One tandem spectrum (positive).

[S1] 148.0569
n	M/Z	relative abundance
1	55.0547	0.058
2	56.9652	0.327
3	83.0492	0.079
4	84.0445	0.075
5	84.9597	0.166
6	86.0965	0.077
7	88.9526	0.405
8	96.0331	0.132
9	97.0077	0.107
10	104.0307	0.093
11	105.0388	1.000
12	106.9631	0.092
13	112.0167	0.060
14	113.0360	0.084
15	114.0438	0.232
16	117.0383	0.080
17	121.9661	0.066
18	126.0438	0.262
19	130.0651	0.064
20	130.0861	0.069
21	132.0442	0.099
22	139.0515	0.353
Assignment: No formula scored well. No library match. Retention time: 39 s.

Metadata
Sample origin: Homo sapiens
MS platform: Q Exactive
Study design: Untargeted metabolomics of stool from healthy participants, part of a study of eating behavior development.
This injection: material: stool; clinical group: healthy; method: C18 RP-UHPLC, Q Exactive, positive mode; extract: ethanol-water (9:1)
Title: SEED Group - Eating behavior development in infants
Tags: Metabolomics
